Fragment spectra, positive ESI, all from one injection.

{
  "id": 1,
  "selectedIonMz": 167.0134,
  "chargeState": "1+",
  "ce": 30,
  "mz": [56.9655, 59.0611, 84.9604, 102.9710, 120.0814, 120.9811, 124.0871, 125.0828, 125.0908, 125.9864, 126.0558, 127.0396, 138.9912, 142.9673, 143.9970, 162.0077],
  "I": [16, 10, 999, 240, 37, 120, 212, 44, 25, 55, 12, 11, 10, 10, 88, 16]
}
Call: Likely calcium adduct ion: CaC5H7N2O2+. (p = 0.89). Observed at 800 s.

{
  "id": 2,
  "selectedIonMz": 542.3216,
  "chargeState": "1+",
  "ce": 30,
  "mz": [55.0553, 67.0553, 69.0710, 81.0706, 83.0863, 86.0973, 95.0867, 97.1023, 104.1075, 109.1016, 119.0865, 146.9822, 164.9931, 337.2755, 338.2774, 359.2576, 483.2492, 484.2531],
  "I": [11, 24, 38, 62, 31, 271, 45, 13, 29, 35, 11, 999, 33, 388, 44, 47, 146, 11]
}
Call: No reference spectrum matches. Formula: undetermined. By mass alone: 86.0973 C5H12N+, 81.0706 C6H9+. Observed at 795 s.

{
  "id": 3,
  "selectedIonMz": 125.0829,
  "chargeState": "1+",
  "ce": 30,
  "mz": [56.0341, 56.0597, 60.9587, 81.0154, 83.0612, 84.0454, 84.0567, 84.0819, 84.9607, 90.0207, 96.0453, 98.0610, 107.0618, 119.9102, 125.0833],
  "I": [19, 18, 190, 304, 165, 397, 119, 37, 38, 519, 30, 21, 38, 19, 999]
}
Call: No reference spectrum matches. Formula: undetermined. By mass alone: 96.0453 C5H6NO+, 84.0819 C5H10N+, 84.0454 C4H6NO+, 83.0612 C4H7N2+. The spectrum may be mixed. Observed at 801 s.

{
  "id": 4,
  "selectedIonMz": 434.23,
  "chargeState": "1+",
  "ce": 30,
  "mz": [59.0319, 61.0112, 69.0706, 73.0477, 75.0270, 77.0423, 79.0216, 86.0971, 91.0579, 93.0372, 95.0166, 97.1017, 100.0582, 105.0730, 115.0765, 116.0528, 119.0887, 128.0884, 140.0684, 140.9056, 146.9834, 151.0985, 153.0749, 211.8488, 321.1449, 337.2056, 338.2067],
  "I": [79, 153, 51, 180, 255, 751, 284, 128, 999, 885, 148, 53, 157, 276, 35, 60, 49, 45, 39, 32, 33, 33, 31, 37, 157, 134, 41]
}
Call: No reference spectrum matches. Formula: undetermined. By mass alone: 97.1017 C7H13+, 86.0971 C5H12N+, 69.0706 C5H9+. Observed at 803 s.

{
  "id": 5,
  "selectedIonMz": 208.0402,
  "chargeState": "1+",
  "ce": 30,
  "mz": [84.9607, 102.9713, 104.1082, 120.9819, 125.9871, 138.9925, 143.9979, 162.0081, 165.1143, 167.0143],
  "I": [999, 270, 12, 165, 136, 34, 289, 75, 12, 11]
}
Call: Likely calcium adduct ion: CaC7H10N3O2+. (p = 0.80). Observed at 801 s.

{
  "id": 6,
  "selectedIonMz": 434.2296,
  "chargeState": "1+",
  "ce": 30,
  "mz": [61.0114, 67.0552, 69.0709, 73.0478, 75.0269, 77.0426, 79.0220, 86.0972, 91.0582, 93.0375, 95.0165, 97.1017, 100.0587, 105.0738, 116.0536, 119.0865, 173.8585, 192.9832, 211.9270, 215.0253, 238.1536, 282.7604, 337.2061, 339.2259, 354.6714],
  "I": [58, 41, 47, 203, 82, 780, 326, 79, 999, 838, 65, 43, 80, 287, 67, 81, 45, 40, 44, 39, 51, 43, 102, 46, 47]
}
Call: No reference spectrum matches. Formula: undetermined. By mass alone: 119.0865 C9H11+, 86.0972 C5H12N+. Observed at 792 s.

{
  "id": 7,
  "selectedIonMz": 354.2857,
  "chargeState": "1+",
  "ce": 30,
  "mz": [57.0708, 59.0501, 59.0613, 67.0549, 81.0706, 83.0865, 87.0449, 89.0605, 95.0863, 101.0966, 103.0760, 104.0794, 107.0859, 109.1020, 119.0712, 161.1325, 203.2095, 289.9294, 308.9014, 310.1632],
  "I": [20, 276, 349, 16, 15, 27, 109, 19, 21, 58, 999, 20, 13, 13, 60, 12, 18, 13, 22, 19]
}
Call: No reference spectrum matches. Formula: undetermined. By mass alone: 119.0712 C5H11O3+, 103.0760 C5H11O2+, 87.0449 C4H7O2+, 59.0613 C2H7N2+, 59.0501 C3H7O+. Observed at 798 s.

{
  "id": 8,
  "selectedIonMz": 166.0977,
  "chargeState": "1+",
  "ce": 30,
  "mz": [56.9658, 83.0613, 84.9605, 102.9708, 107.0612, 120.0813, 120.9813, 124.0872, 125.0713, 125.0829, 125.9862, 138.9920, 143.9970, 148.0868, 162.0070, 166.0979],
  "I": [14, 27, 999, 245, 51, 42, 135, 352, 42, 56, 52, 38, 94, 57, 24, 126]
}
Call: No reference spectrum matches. Formula: undetermined. By mass alone: 148.0868 C8H10N3+, 124.0872 C6H10N3+, 107.0612 C6H7N2+. Observed at 797 s.

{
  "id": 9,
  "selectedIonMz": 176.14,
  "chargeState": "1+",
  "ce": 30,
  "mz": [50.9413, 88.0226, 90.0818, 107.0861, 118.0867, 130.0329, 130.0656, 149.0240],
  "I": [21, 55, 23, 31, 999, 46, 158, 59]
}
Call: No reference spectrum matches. Formula: undetermined. By mass alone: 118.0867 C5H12NO2+. Observed at 800 s.

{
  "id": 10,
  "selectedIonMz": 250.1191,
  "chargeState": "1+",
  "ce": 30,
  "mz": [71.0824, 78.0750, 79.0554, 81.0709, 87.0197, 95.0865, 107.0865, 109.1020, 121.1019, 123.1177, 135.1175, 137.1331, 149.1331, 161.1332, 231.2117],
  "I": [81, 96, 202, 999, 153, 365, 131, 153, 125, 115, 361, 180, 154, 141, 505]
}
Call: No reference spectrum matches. Formula: undetermined. By mass alone: 137.1331 C10H17+, 135.1175 C10H15+, 95.0865 C7H11+, 81.0709 C6H9+, 79.0554 C6H7+. Observed at 800 s.

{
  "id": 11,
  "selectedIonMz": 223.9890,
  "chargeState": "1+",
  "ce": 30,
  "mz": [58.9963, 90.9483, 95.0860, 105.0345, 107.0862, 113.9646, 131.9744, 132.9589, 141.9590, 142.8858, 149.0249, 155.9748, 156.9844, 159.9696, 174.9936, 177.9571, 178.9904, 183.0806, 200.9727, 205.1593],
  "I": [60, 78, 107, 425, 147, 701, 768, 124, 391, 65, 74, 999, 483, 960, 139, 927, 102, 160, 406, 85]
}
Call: Reads as inorganic or metal-containing ion. (p = 0.80). Observed at 797 s.

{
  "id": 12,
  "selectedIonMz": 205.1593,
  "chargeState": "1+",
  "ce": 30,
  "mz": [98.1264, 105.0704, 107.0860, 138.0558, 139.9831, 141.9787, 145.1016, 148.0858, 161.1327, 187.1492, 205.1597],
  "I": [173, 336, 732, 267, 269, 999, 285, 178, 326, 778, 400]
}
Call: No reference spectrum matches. Formula: undetermined. By mass alone: 161.1327 C12H17+, 145.1016 C11H13+, 107.0860 C8H11+, 105.0704 C8H9+. Observed at 795 s.

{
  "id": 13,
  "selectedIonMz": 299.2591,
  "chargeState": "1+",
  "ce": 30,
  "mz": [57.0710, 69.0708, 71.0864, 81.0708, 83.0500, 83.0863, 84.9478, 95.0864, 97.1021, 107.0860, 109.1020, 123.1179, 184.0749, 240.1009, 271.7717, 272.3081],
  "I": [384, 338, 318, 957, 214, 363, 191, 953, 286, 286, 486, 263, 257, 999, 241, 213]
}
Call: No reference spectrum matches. Formula: undetermined. By mass alone: 109.1020 C8H13+, 95.0864 C7H11+, 83.0863 C6H11+, 81.0708 C6H9+, 57.0710 C4H9+. Observed at 796 s.

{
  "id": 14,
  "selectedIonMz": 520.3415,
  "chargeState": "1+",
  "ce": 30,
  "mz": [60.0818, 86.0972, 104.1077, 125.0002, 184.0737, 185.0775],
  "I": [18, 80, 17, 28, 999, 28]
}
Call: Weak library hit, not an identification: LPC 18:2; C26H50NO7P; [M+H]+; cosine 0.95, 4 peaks. Formula: undetermined. By mass alone: 86.0972 C5H12N+. Observed at 793 s.

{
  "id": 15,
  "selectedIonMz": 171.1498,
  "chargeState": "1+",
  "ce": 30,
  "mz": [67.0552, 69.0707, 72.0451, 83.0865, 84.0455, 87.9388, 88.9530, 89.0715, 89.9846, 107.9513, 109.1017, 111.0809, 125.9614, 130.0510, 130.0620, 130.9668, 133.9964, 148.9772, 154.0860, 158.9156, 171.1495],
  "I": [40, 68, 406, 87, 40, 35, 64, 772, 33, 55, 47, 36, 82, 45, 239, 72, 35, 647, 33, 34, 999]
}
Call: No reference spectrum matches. Formula: undetermined. By mass alone: 109.1017 C8H13+, 89.0715 C3H9N2O+, 83.0865 C6H11+, 72.0451 C3H6NO+, 69.0707 C5H9+. Observed at 796 s.

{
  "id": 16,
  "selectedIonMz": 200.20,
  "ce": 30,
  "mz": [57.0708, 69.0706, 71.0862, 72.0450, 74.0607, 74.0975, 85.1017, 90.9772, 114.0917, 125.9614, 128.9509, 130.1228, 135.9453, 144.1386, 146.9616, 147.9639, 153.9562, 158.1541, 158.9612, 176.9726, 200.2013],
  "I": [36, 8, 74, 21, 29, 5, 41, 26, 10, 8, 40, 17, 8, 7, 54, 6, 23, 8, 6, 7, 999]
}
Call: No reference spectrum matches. Formula: undetermined. By mass alone: 85.1017 C6H13+, 74.0607 C3H8NO+, 72.0450 C3H6NO+, 71.0862 C5H11+, 57.0708 C4H9+. Observed at 799 s.

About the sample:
Sample origin: Zea mays
Mass spectrometer: Thermo Q Exactive Orbitrap
Material: Maize kernel
Treatment: control temperature (normal day / normal night)
Time: 16 days after pollination
Method: positive mode
Sample: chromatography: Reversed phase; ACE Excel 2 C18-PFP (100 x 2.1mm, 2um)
Project: 2014 Biotron Experiment Metabolites
